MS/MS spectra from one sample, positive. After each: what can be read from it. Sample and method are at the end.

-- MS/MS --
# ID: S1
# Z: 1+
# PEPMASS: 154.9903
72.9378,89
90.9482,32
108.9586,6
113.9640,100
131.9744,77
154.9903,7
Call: Likely inorganic or metal-containing ion. Observed at 366 s.

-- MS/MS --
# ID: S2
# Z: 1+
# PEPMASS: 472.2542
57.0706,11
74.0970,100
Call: Fragments with one fitting formula: 74.0970 C4H12N+. Tentative formulas, best first: C23H38NO9+, score 0.57. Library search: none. Observed at 346 s.

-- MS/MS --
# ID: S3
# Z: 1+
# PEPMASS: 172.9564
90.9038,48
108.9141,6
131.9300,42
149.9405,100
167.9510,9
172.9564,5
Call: Likely inorganic or metal-containing ion. Observed at 310 s.

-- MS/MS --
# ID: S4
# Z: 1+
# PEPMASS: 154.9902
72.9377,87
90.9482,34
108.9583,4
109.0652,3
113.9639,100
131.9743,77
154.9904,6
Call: Likely inorganic or metal-containing ion. Observed at 328 s.

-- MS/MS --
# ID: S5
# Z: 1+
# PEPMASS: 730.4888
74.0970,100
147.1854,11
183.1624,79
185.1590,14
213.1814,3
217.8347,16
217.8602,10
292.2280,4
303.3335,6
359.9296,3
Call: Fragments with one fitting formula: 74.0970 C4H12N+. Tentative formulas, best first: C42H68NO9+, score 0.44. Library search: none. Observed at 367 s.

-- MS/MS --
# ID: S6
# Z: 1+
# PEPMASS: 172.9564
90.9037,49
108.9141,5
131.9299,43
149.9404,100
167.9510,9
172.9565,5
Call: Likely inorganic or metal-containing ion. Observed at 305 s.

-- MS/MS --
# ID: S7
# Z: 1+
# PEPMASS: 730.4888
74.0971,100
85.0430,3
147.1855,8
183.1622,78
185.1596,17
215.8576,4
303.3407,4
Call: Fragments with one fitting formula: 74.0971 C4H12N+. Tentative formulas, best first: C42H68NO9+, score 0.40. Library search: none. Observed at 362 s.

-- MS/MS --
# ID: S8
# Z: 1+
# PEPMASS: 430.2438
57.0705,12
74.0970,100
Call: Tentative composition C21H36NO8+. Observed at 337 s.
Peak assignments: 57.0705 C4H9+; 74.0970 C4H12N+

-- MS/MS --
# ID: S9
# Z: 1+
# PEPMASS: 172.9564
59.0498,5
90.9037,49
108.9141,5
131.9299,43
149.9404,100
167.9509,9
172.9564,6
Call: Likely inorganic or metal-containing ion. Observed at 358 s.

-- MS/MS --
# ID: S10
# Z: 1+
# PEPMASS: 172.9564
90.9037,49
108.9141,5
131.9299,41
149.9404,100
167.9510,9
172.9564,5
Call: Likely inorganic or metal-containing ion. Observed at 333 s.

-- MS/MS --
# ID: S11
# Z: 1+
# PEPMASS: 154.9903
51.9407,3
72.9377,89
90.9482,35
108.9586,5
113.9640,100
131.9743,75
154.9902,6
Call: Likely inorganic or metal-containing ion. Observed at 372 s.

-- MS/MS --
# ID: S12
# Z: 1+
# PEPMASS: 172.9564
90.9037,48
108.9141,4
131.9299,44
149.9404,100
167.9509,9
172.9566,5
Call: Likely inorganic or metal-containing ion. Observed at 321 s.

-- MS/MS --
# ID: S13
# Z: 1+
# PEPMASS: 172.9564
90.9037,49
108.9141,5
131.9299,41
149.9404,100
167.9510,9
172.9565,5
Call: Likely inorganic or metal-containing ion. Observed at 352 s.

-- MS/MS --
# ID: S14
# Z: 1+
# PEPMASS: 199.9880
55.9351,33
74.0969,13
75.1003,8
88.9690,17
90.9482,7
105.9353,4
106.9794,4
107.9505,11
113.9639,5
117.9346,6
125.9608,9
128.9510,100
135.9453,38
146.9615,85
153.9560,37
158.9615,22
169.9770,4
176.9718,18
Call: Likely inorganic or metal-containing ion. Observed at 363 s.

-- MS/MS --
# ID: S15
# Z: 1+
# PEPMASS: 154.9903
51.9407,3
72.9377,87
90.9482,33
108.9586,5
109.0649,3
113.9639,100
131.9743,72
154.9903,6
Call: Likely inorganic or metal-containing ion. Observed at 355 s.

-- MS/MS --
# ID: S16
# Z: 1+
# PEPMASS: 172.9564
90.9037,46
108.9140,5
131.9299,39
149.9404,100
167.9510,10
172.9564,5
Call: Likely inorganic or metal-containing ion. Observed at 345 s.

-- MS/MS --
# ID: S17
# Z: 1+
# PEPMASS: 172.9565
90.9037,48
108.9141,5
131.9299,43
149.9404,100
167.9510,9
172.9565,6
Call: Likely inorganic or metal-containing ion. Observed at 370 s.

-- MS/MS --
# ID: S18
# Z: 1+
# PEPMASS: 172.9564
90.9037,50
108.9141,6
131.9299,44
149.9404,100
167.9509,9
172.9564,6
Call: Likely inorganic or metal-containing ion. Observed at 316 s.

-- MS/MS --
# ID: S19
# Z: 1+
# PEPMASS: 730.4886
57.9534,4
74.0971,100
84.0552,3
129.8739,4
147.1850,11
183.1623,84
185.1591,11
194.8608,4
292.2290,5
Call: Fragments with one fitting formula: 74.0971 C4H12N+. Tentative formulas, best first: C42H68NO9+, score 0.42. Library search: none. Observed at 355 s.

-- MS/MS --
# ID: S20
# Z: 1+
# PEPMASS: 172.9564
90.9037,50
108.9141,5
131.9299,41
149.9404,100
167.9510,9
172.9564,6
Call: Likely inorganic or metal-containing ion. Observed at 327 s.

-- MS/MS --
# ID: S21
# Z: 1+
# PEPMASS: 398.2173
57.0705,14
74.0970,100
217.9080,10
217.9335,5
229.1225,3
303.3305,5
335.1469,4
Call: Tentative composition C20H32NO7+. This ion alone may not settle the call. Observed at 325 s.
Peak assignments: 57.0705 C4H9+; 74.0970 C4H12N+

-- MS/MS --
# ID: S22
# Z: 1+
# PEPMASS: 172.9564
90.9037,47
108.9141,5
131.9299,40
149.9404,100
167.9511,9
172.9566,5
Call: Likely inorganic or metal-containing ion. Observed at 339 s.

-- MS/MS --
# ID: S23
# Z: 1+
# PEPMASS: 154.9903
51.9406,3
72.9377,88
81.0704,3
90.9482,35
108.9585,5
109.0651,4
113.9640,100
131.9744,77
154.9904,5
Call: Likely inorganic or metal-containing ion. Observed at 318 s.

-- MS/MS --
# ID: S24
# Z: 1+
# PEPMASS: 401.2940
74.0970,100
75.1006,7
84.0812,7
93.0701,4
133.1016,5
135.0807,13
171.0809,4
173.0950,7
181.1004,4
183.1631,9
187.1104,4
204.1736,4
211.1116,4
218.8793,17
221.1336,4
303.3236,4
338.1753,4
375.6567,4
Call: Fragments with one fitting formula: 135.0807 C9H11O+, 84.0812 C5H10N+, 74.0970 C4H12N+. No formula scored well. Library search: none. Observed at 334 s.

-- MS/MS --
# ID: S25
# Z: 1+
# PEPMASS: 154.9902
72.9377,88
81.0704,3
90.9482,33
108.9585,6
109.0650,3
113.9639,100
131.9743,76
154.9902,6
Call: Likely inorganic or metal-containing ion. Observed at 345 s.

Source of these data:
Source given for the study: environmental samples
MS platform: Q Exactive
Study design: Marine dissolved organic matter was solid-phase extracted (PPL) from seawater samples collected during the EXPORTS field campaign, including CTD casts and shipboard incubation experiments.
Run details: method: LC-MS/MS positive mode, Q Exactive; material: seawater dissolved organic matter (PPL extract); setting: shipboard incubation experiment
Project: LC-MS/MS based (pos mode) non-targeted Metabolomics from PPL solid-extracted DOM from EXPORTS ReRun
Tags: dom, EXPORTS, Marine Metabolomics
MassIVE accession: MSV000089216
